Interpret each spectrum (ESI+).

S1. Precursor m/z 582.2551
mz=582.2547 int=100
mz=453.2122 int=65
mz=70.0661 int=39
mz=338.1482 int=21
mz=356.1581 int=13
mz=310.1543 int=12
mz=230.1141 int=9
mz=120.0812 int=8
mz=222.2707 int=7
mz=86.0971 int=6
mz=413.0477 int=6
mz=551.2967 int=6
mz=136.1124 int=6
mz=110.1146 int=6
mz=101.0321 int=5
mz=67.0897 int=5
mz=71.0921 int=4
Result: Ion formula probably C27H37N5NaO8+. Observed at 7.0 min.
Peak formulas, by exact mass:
70.0661: C4H8N+
86.0971: C5H12N+
120.0812: C8H10N+
136.1124: C9H14N+
230.1141: C9H16N3O4+
310.1543: C16H21N3NaO2+
356.1581: C14H22N5O6+
453.2122: C22H30N4NaO5+ (loss of C5H7NO3)
582.2547: precursor

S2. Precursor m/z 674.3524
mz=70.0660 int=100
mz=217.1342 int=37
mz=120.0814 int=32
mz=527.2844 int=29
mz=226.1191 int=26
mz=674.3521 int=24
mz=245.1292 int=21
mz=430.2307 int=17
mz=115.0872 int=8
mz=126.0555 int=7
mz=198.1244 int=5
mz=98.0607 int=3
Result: [M+H]+ of C32H47N7O9; a weak lead is CC(C)C(NC(=O)C(CO)NC(=O)C(CCC(N)=O)NC(=O)C1CCCN1C(=O)C1CCCN1C(=O)C(N)Cc1ccccc1)C(=O)O or something close to it. Likely class: Polypeptides. Observed at 7.0 min.
Peak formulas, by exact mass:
70.0660: C4H8N+
115.0872: C5H11N2O+
120.0814: C8H10N+
126.0555: C6H8NO2+
198.1244: C9H16N3O2+
217.1342: C13H17N2O+
226.1191: C10H16N3O3+
245.1292: C14H17N2O2+
430.2307: C18H32N5O7+
527.2844: C23H39N6O8+ (loss of C9H9NO)
674.3521: precursor
Candidates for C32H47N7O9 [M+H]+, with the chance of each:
CC(C)C(NC(=O)C(CO)NC(=O)C(CCC(N)=O)NC(=O)C1CCCN1C(=O)C1CCCN1C(=O)C(N)Cc1ccccc1)C(=O)O 69%
not listed 31%

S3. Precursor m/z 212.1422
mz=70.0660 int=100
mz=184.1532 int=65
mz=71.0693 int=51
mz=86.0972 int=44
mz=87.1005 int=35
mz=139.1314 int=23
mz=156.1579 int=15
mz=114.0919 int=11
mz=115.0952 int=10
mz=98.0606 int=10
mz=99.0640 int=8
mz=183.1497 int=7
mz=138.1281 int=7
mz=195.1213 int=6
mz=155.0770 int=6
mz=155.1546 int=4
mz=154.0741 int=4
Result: Small ions: 138.1281 C9H16N+, 86.0972 C5H12N+. Often a marker: 86.0972 (leucine or isoleucine immonium); isomers are possible. Formula: undetermined. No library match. Observed at 7.0 min.

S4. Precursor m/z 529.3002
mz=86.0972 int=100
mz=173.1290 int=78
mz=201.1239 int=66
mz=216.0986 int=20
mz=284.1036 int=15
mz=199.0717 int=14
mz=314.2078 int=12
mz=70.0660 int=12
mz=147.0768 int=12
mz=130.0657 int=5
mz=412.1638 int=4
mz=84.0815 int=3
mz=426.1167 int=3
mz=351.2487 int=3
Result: Ion formula probably C26H42N4NaO6+. This ion alone may not settle the call. Observed at 7.0 min.
Peak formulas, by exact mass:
70.0660: C4H8N+
86.0972: C5H12N+
130.0657: C9H8N+
147.0768: C5H11N2O3+
173.1290: C8H17N2O2+
199.0717: C8H11N2O4+
201.1239: C9H17N2O3+
216.0986: C8H14N3O4+
284.1036: C15H14N3O3+

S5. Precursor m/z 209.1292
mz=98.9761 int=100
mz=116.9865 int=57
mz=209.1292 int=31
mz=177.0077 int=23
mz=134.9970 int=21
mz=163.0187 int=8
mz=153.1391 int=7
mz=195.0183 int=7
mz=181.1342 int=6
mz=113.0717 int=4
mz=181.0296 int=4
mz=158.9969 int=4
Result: Ion formula probably C11H17N2O2+. The call may need more than this one scan. Much of the strong signal is not assigned to this ion. Observed at 7.0 min.

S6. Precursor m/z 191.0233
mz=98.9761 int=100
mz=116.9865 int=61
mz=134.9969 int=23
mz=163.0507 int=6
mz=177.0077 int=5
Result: Reads as calcium adduct ion (CaC5H11O5+). Observed at 7.0 min.

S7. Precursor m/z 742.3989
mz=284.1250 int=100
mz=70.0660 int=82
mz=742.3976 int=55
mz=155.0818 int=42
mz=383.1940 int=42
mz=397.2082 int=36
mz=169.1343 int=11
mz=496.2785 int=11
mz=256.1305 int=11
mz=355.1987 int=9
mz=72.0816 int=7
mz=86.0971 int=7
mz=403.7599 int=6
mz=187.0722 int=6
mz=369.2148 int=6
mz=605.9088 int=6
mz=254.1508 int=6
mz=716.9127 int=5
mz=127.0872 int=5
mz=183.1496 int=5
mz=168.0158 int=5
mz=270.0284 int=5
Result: [M+H]+ of C33H55N7O12; a weak lead is CCC(C)C(NC(=O)C(CCC(=O)O)NC(=O)CNC(=O)C1CCCN1C(=O)C(N)C(C)C)C(=O)NC(C(=O)NC(CCC(=O)O)C(=O)O)C(C)C or something close to it. Observed at 7.0 min.
Peak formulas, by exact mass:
70.0660: C4H8N+
72.0816: C4H10N+
86.0971: C5H12N+
127.0872: C6H11N2O+
155.0818: C7H11N2O2+
169.1343: C9H17N2O+
183.1496: C10H19N2O+
187.0722: C7H11N2O4+
254.1508: C12H20N3O3+
256.1305: C11H18N3O4+
284.1250: C12H18N3O5+
369.2148: C17H29N4O5+
383.1940: C17H27N4O6+
397.2082: C17H33O10+
742.3976: precursor
Candidates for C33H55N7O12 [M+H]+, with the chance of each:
CCC(C)C(NC(=O)C(CCC(=O)O)NC(=O)CNC(=O)C1CCCN1C(=O)C(N)C(C)C)C(=O)NC(C(=O)NC(CCC(=O)O)C(=O)O)C(C)C 34%
not listed 66%

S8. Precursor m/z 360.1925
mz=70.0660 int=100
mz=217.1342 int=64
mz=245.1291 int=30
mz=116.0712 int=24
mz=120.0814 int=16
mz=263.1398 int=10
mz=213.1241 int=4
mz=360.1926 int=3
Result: Likely Phe-Pro-Pro, NC(Cc1ccccc1)C(=O)N1CCCC1C(=O)N1CCCC1C(=O)O or a close isomer (C19H25N3O4, [M+H]+). Likely class: Polypeptides. Observed at 7.0 min.
Peak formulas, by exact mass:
70.0660: C4H8N+
116.0712: C5H10NO2+
120.0814: C8H10N+
217.1342: C13H17N2O+ (loss of C6H9NO3)
245.1291: C14H17N2O2+ (loss of C5H9NO2)
263.1398: C14H19N2O3+ (loss of C5H7NO)
360.1926: precursor
Candidates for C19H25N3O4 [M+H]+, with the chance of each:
Phe-Pro-Pro, NC(Cc1ccccc1)C(=O)N1CCCC1C(=O)N1CCCC1C(=O)O 73%
not listed 27%

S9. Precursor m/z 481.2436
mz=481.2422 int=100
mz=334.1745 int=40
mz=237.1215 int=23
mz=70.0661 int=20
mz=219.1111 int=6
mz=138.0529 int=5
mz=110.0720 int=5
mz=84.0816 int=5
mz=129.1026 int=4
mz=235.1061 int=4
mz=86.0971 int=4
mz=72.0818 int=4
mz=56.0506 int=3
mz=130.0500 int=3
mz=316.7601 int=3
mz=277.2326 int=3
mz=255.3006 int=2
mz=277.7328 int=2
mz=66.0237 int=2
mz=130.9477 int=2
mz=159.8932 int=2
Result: Ion C24H34N4NaO5+, likely [M+Na]+ of C24H34N4O5; structure open. Likely class: Polypeptides. Observed at 7.0 min.
Peak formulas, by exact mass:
56.0506: C3H6N+
70.0661: C4H8N+
72.0818: C4H10N+
84.0816: C5H10N+
86.0971: C5H12N+
110.0720: C5H8N3+
129.1026: C6H13N2O+
130.0500: C5H8NO3+
138.0529: C5H9NNaO2+
219.1111: C10H16N2NaO2+
235.1061: C10H16N2NaO3+
237.1215: C10H18N2NaO3+
334.1745: C15H25N3NaO4+ (loss of C9H9NO)
481.2422: precursor
Candidates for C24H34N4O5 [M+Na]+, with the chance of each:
CC(C)C(N)C(=O)N1CCCC1C(=O)N1CCCC1C(=O)NC(Cc1ccccc1)C(=O)O (in silico) 22%
not listed 78%

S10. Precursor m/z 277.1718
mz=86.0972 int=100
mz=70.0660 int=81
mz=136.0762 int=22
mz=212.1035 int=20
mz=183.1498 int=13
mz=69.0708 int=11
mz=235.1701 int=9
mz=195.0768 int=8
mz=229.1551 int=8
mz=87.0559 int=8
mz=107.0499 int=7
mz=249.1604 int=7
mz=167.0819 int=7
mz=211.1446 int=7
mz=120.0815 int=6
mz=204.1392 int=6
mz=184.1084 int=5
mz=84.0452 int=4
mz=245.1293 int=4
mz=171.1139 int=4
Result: Small ions: 120.0815 C8H10N+, 87.0559 C3H7N2O+, 86.0972 C5H12N+. Often a marker: 86.0972 (leucine or isoleucine immonium); isomers are possible. Formula: undetermined. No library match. Observed at 7.0 min.

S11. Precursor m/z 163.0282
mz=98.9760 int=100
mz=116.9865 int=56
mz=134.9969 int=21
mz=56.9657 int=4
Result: Likely inorganic or metal-containing ion. Observed at 7.1 min.

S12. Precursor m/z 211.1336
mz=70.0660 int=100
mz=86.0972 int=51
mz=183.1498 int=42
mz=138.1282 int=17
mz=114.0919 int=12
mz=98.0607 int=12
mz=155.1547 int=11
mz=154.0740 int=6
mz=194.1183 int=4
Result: Small ions: 138.1282 C9H16N+, 86.0972 C5H12N+. Often a marker: 86.0972 (leucine or isoleucine immonium); isomers are possible. Formula: undetermined. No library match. Observed at 7.1 min.

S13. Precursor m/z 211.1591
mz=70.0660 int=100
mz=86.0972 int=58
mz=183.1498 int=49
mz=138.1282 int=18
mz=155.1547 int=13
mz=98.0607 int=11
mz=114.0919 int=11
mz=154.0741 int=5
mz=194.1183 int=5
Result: Formula: undetermined. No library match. Observed at 7.1 min.

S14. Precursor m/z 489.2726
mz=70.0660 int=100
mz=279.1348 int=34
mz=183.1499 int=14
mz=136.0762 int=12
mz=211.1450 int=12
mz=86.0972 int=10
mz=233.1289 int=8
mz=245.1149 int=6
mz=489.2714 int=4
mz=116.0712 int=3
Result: [M+H]+ of C25H36N4O6; a weak lead is CC(C)CC(N)C(=O)N1CCCC1C(=O)NC(Cc1ccc(O)cc1)C(=O)N1CCCC1C(=O)O or something close to it. Likely class: Polypeptides. Observed at 7.1 min.
Peak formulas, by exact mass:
70.0660: C4H8N+
86.0972: C5H12N+
136.0762: C8H10NO+
183.1499: C10H19N2O+
211.1450: C11H19N2O2+
233.1289: C13H17N2O2+
245.1149: C10H17N2O5+
279.1348: C14H19N2O4+
489.2714: precursor
Candidates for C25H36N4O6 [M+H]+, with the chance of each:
CC(C)CC(N)C(=O)N1CCCC1C(=O)NC(Cc1ccc(O)cc1)C(=O)N1CCCC1C(=O)O 64%
CCC(C)C(N)C(=O)N1CCCC1C(=O)NC(Cc1ccc(O)cc1)C(=O)N1CCCC1C(=O)O (in silico) 4%
not listed 32%

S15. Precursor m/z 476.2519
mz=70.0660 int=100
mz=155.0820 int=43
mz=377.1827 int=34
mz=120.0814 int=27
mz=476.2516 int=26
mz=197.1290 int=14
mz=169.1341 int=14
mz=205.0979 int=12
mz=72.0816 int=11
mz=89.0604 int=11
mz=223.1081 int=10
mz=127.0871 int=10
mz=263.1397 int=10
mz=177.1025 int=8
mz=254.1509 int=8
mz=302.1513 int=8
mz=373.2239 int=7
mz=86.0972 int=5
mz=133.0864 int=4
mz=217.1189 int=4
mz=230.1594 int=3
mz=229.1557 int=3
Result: [M+H]+ of C23H33N5O6; a weak lead is CC(C)C(N)C(=O)N1CCCC1C(=O)NCC(=O)NC(Cc1ccccc1)C(=O)NCC(=O)O or something close to it. Likely class: Polypeptides. Observed at 7.1 min.
Peak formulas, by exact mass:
70.0660: C4H8N+
72.0816: C4H10N+
86.0972: C5H12N+
120.0814: C8H10N+
127.0871: C6H11N2O+
155.0820: C7H11N2O2+
169.1341: C9H17N2O+
177.1025: C10H13N2O+
197.1290: C10H17N2O2+
205.0979: C11H13N2O2+
223.1081: C11H15N2O3+
254.1509: C12H20N3O3+
263.1397: C14H19N2O3+
302.1513: C16H20N3O3+ (loss of C7H14N2O3)
373.2239: C20H29N4O3+ (loss of C3H5NO3)
377.1827: C18H25N4O5+ (loss of C5H9NO)
476.2516: precursor
Candidates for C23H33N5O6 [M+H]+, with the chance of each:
CC(C)C(N)C(=O)N1CCCC1C(=O)NCC(=O)NC(Cc1ccccc1)C(=O)NCC(=O)O 67%
not listed 33%

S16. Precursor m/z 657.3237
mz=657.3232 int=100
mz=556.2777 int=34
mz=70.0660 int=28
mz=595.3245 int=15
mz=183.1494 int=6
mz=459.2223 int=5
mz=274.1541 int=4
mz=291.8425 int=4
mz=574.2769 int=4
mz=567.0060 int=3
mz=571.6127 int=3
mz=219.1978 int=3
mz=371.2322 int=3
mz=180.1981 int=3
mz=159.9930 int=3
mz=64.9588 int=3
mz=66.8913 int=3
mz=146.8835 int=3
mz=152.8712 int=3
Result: Ion C30H46N6NaO9+, likely [M+Na]+ of C30H46N6O9; structure open. Likely class: Polypeptides. Observed at 7.1 min.
Peak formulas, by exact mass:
70.0660: C4H8N+
183.1494: C10H19N2O+
274.1541: C13H21N3NaO2+
371.2322: C20H32N2NaO3+
595.3245: C29H44N6NaO6+ (loss of CH2O3)
657.3232: precursor

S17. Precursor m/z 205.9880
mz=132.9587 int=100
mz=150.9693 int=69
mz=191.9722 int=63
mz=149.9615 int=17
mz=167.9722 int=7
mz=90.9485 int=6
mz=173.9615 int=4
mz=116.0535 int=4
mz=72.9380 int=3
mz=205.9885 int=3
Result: Likely inorganic or metal-containing ion. Observed at 7.1 min.

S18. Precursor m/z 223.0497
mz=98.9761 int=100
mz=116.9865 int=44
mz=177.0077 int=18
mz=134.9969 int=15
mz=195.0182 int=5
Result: Reads as calcium adduct ion (CaC6H15O6+). Observed at 7.1 min.

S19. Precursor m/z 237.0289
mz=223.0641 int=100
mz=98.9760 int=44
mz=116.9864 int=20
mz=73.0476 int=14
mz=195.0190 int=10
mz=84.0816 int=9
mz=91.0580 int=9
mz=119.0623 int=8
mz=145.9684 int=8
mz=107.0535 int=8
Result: Likely siloxane background ion. Observed at 7.1 min.

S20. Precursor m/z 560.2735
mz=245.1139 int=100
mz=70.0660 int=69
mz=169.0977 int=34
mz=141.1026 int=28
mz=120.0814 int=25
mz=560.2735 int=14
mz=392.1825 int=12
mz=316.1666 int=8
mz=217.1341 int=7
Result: [M+H]+ of C27H37N5O8; a weak lead is CC(N)C(=O)N1CCCC1C(=O)NC(Cc1ccccc1)C(=O)N1CCCC1C(=O)NC(CCC(=O)O)C(=O)O or something close to it. Likely class: Polypeptides. Observed at 7.1 min.
Peak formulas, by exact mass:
70.0660: C4H8N+
120.0814: C8H10N+
141.1026: C7H13N2O+
169.0977: C8H13N2O2+
217.1341: C13H17N2O+
245.1139: C10H17N2O5+
316.1666: C17H22N3O3+
392.1825: C19H26N3O6+ (loss of C8H12N2O2)
560.2735: precursor
Candidates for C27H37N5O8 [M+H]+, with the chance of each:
CC(N)C(=O)N1CCCC1C(=O)NC(Cc1ccccc1)C(=O)N1CCCC1C(=O)NC(CCC(=O)O)C(=O)O 60%
not listed 40%

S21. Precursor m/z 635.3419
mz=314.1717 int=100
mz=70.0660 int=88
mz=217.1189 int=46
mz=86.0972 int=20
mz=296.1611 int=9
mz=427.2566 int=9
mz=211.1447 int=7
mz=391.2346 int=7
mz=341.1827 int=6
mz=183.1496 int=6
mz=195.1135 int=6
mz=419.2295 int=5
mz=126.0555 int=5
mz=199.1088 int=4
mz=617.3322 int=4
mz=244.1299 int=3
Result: Ion C30H47N6O9+, likely [M+H]+ of C30H46N6O9; structure open. Observed at 7.1 min.
Peak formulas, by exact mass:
70.0660: C4H8N+
86.0972: C5H12N+
126.0555: C6H8NO2+
183.1496: C10H19N2O+
195.1135: C10H15N2O2+
199.1088: C9H15N2O3+
211.1447: C11H19N2O2+
217.1189: C9H17N2O4+
296.1611: C14H22N3O4+
314.1717: C14H24N3O5+
427.2566: C20H35N4O6+
617.3322: C30H45N6O8+ (loss of H2O)
Candidates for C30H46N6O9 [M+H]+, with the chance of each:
CC(C)CC(NC(=O)C1CCCN1C(=O)C1CCC(=O)N1)C(=O)N1CCCC1C(=O)N1CCCC1C(=O)NC(C(=O)O)C(C)O (in silico) 12%
not listed 88%

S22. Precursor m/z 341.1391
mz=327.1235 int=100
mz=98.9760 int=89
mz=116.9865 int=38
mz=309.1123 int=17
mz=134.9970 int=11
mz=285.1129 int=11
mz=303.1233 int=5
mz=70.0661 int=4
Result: Ion formula probably C20H21O5+. This ion alone may not settle the call. Much of the strong signal is not assigned to this ion. Observed at 7.1 min.

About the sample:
Sample origin: Bacillus amyloliquefaciens
Acquired on: Q Exactive
Preparation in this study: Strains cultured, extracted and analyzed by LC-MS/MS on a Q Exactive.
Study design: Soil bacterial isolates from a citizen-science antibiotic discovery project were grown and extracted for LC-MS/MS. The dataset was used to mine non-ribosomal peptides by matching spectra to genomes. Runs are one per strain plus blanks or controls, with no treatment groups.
Sample: strain: GZYCT-4
Title: Tiny Earth JGI strains Batch 1
Repository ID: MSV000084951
